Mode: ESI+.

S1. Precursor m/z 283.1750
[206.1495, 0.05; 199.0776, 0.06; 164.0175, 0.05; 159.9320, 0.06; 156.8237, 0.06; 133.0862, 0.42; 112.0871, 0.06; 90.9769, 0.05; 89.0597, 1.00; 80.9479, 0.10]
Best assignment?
[M+H]+ of C12H26O7, probably Hexaethylene glycol, OCCOCCOCCOCCOCCOCCO. A better scan would help confirm this. (p = 0.87). Retention time: 1.8 min.
Candidates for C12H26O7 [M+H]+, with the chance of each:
  Hexaethylene glycol, OCCOCCOCCOCCOCCOCCO (87%)
  something else (13%)

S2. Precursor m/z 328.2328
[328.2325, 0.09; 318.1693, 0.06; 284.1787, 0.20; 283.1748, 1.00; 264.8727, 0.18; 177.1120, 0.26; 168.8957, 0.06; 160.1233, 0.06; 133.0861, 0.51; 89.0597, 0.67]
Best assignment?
Neutral losses: C2H7N to 283.1748. Fragment formulas: 283.1748 C12H27O7+, 177.1120 C8H17O4+, 133.0861 C6H13O3+, 89.0597 C4H9O2+. [M+NH4]+ of C14H30O7; best candidate, uncertain: CCOCCOCCOCCOCCOCCOCCO. Likely class: Organooxygen compounds. (p = 0.60). Retention time: 1.8 min.
Candidates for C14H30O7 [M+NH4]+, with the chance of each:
  CCOCCOCCOCCOCCOCCOCCO (60%)
  something else (40%)

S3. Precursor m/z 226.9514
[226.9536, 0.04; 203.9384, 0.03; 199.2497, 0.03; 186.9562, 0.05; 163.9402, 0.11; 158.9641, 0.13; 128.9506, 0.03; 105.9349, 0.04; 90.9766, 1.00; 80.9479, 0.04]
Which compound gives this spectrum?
Likely inorganic or metal-containing ion. (p = 0.80). Retention time: 1.9 min.

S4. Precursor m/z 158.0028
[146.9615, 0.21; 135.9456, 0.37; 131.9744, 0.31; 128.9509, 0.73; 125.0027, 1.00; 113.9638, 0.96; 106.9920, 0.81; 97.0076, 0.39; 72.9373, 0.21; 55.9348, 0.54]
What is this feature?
Likely iron adduct ion: FeC5H10O2+. A better scan would help confirm this. (p = 0.95). Retention time: 1.9 min.

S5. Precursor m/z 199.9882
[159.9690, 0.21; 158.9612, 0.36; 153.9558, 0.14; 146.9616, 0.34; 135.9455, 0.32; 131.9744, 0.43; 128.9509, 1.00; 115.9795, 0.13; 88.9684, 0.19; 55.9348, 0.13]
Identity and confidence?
Likely inorganic or metal-containing ion. (p = 0.80). Retention time: 1.9 min.

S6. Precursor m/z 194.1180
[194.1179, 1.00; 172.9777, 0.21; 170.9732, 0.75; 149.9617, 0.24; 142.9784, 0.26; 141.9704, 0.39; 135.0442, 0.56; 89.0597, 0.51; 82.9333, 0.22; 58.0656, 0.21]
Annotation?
Neutral losses: C3H9N to 135.0442. Tentative composition C11H16NO2+. A better scan would help confirm this. Much of the strong signal is not assigned to this ion. Retention time: 1.9 min.

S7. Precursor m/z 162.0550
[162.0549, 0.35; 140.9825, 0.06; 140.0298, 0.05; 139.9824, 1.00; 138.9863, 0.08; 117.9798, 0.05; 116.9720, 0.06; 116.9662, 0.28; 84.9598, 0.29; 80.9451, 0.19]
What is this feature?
Likely magnesium adduct ion: MgC3H12N3OS+. (p = 0.56). Retention time: 1.9 min.

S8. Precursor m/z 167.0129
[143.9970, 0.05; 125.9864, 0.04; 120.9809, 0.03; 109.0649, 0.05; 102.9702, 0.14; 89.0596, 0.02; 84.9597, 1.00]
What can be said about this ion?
Likely inorganic or metal-containing ion. (p = 0.80). Retention time: 2.0 min.

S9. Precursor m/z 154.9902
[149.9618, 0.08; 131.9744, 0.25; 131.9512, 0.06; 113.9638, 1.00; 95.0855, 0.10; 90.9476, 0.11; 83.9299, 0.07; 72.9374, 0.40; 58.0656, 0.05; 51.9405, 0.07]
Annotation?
Likely inorganic or metal-containing ion. (p = 0.80). Retention time: 2.0 min.

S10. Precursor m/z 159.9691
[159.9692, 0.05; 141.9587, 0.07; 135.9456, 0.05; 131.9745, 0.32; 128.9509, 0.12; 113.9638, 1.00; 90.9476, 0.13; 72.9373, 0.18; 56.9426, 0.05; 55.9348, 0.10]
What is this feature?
Likely inorganic or metal-containing ion. (p = 0.80). Retention time: 2.0 min.

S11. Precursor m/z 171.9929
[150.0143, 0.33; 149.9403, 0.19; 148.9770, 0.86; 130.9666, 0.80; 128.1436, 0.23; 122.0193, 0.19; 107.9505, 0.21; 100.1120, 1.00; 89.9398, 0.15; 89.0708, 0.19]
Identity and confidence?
Likely inorganic or metal-containing ion. (p = 0.80). Retention time: 2.0 min.

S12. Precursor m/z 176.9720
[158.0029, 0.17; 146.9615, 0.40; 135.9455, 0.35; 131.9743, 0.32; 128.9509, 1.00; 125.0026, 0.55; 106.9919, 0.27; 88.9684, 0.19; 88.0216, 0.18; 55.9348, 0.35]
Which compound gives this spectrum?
Likely inorganic or metal-containing ion. (p = 0.80). Retention time: 2.0 min.

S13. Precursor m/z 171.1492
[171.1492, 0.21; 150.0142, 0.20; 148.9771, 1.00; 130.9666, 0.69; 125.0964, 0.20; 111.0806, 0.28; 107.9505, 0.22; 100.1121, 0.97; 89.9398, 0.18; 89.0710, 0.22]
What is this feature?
Fragments: 125.0964 C8H13O+, 111.0806 C7H11O+, 100.1121 C6H14N+, 89.0710 C3H9N2O+. Likely formula C9H18N2O ([M+H]+, ion C9H19N2O+). Much of the strong signal is not assigned to this ion. Retention time: 2.0 min.

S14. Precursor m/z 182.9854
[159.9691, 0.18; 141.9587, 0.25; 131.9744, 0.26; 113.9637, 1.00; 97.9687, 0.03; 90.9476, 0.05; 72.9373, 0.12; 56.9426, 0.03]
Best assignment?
Likely inorganic or metal-containing ion. (p = 0.80). Retention time: 2.0 min.

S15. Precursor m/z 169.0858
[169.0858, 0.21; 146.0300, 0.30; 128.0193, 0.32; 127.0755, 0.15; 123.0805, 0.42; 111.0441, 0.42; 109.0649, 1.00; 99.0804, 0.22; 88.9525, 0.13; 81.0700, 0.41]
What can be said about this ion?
Neutral losses: C2H2O to 127.0755, CH2O2 to 123.0805, C2H4O2 to 109.0649. Fragment formulas: 123.0805 C8H11O+, 109.0649 C7H9O+. Likely formula C9H12O3 ([M+H]+, ion C9H13O3+). (p = 0.86). Retention time: 2.1 min.
Candidates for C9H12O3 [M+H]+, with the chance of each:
  3,5-dimethyl-5-(2-oxopropyl)furan-2-one, CC(=O)CC1(C)C=C(C)C(=O)O1 (19%)
  3-methyl-2-(3-oxobutyl)-2H-furan-5-one, CC(=O)CCC1OC(=O)C=C1C (8%)
  CC(=O)CCC1=C(C)COC1=O (in silico) (7%)
  CC(=O)CC1OC(=O)C(C)=C1C (in silico) (3%)
  something else (63%)

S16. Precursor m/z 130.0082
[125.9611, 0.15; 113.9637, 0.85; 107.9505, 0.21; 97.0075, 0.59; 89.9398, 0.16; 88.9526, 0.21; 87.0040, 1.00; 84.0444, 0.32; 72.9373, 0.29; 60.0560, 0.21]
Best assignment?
Not annotated. Retention time: 2.1 min.

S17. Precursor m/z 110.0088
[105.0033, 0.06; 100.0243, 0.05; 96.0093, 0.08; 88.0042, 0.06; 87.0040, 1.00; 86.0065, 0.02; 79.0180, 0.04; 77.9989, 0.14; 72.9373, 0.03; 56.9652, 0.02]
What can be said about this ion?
Likely magnesium adduct ion: MgC3H4NO2+. (p = 0.94). Retention time: 2.2 min.

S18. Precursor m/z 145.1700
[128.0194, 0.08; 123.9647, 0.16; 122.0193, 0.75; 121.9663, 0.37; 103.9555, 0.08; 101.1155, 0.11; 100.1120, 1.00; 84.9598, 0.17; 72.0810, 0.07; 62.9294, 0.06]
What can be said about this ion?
Neutral losses: C2H7N to 100.1120. Assigned ions: 100.1120 C6H14N+, 72.0810 C4H10N+. Likely formula C8H20N2 ([M+H]+, ion C8H21N2+). Much of the strong signal is not assigned to this ion. Retention time: 2.2 min.

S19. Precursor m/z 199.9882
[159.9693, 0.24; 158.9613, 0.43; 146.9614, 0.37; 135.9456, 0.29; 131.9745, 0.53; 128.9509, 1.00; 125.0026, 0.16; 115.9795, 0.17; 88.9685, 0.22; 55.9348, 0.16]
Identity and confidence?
Likely inorganic or metal-containing ion. (p = 0.80). Retention time: 2.2 min.

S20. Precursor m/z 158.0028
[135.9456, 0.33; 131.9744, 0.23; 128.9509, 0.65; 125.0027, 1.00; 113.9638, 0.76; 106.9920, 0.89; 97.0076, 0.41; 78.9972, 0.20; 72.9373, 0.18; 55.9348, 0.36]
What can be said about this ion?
Likely iron adduct ion: FeC5H10O2+. A better scan would help confirm this. (p = 0.95). Retention time: 2.2 min.

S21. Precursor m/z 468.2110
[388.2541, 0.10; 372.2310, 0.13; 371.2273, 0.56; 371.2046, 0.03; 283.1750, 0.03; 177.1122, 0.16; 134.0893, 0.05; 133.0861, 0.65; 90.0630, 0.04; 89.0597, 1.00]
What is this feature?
Neutral losses: SO3 to 388.2541. Main product ions: 371.2273 C16H35O9+, 177.1122 C8H17O4+, 133.0861 C6H13O3+, 89.0597 C4H9O2+. [M+NH4]+ of C16H34O12S; best candidate, uncertain: O=S(=O)(O)OCCOCCOCCOCCOCCOCCOCCOCCO. (p = 0.65). Retention time: 2.3 min.
Candidates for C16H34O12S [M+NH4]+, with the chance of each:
  O=S(=O)(O)OCCOCCOCCOCCOCCOCCOCCOCCO (65%)
  something else (35%)

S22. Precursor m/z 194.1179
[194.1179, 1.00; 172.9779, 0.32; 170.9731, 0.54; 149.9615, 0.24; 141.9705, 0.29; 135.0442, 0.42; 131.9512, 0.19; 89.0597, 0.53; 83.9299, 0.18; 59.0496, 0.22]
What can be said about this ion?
Neutral losses: C3H9N to 135.0442. Tentative composition C11H16NO2+. A better scan would help confirm this. Much of the strong signal is not assigned to this ion. Retention time: 2.3 min.

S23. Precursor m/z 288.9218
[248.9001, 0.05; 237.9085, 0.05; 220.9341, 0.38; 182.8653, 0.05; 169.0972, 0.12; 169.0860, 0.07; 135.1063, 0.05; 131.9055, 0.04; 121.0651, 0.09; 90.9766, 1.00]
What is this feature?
Likely inorganic or metal-containing ion. (p = 0.65). Retention time: 2.3 min.

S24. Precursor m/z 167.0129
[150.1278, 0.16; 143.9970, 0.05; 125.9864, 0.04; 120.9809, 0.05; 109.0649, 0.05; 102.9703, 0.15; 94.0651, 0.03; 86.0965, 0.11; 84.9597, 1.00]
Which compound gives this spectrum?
Likely inorganic or metal-containing ion. (p = 0.80). Retention time: 2.3 min.

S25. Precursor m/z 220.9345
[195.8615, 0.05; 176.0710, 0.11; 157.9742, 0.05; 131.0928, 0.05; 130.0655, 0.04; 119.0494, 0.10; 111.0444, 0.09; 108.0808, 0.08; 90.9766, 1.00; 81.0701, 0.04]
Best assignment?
No confident match or formula. Retention time: 2.3 min.

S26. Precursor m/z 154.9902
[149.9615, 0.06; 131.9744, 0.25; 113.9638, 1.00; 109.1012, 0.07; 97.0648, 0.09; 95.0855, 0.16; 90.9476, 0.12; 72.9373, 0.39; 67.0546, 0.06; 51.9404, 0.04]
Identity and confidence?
Likely inorganic or metal-containing ion. (p = 0.80). Retention time: 2.4 min.

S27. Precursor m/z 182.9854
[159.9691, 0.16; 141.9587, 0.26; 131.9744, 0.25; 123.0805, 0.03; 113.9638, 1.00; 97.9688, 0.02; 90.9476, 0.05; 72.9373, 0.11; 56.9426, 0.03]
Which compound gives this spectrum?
Likely inorganic or metal-containing ion. (p = 0.80). Retention time: 2.4 min.

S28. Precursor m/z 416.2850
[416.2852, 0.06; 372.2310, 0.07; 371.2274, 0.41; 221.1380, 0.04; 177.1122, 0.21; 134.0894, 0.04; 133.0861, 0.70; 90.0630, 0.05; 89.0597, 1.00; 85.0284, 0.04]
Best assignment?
Neutral losses: C2H7N to 371.2274. Fragments: 371.2274 C16H35O9+, 133.0861 C6H13O3+, 89.0597 C4H9O2+. Likely formula C18H38O9 ([M+NH4]+, ion C18H42NO9+). (p = 0.84). Retention time: 2.4 min.
Candidates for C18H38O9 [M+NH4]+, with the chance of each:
  3,6,9,12,15,18,21,24-octaoxahexacosan-1-ol, CCOCCOCCOCCOCCOCCOCCOCCOCCO (41%)
  something else (59%)

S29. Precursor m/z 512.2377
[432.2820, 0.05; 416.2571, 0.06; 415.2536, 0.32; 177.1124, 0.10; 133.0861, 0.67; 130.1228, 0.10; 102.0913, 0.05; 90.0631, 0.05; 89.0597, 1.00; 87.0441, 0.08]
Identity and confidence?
Assigned ions: 415.2536 C18H39O10+, 177.1124 C8H17O4+, 133.0861 C6H13O3+, 89.0597 C4H9O2+. [M+NH4]+ of C18H38O13S; best candidate, uncertain: O=S(=O)(O)OCCOCCOCCOCCOCCOCCOCCOCCOCCO. Likely class: Organic sulfuric acids and derivatives. (p = 0.70). Retention time: 2.4 min.
Candidates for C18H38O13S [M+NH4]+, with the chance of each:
  O=S(=O)(O)OCCOCCOCCOCCOCCOCCOCCOCCOCCO (70%)
  something else (30%)

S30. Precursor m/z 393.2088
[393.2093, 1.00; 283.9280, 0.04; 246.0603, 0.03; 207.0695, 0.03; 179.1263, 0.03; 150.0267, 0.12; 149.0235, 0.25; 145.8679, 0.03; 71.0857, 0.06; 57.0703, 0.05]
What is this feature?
Ion formula C16H34NaO9+; adduct and structure open. This ion alone may not settle the call. Retention time: 2.4 min.

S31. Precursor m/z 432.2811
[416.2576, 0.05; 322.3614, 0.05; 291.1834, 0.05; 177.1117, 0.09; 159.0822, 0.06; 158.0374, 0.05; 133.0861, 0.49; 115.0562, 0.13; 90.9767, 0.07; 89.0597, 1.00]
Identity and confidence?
By mass alone: 133.0861 C6H13O3+, 89.0597 C4H9O2+. Possible markers: 133.0861 (polyethylene glycol unit), 89.0597 (polyethylene glycol unit). Retention time: 2.4 min.

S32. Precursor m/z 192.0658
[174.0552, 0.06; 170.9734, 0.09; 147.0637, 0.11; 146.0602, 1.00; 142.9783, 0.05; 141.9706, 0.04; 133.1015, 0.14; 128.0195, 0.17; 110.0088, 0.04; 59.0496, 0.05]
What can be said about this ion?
Neutral losses: CH2O2 to 146.0602. Main product ions: 174.0552 C10H8NO2+, 146.0602 C9H8NO+. [M+H]+ of C10H9NO3; best candidate, uncertain: 5-hydroxyindole-3-acetic acid, O=C(O)Cc1c[nH]c2ccc(O)cc12. Likely class: Indoles and derivatives. (p = 0.54). Retention time: 2.4 min.
Candidates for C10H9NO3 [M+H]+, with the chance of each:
  5-hydroxyindole-3-acetic acid, O=C(O)Cc1c[nH]c2ccc(O)cc12 (54%)
  (2-oxo-2,3-dihydro-1H-indol-3-yl)acetic acid, O=C(O)CC1C(O)=Nc2ccccc21 (7%)
  something else (39%)

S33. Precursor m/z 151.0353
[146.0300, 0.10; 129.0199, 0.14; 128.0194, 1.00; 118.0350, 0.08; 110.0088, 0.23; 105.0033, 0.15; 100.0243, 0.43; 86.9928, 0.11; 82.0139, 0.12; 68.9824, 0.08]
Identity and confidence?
Likely magnesium adduct ion: MgC5H7N2O2+. (p = 0.79). Retention time: 2.4 min.

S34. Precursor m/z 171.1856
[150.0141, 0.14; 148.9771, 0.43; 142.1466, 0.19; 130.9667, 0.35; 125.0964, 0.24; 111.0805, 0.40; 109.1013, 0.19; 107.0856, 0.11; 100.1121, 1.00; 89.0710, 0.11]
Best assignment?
Likely formula C10H22N2 ([M+H]+, ion C10H23N2+). Much of the strong signal is not assigned to this ion. Retention time: 2.4 min.

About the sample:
Organism or sample type: Homo sapiens
Acquired on: Q Exactive
Method: positive mode, Q Exactive
Material: stool
Clinical group: schizophrenia
Dataset: Schizophrenia and aging study
Tags: Metabolomics, Stool, LC/MS
Accession: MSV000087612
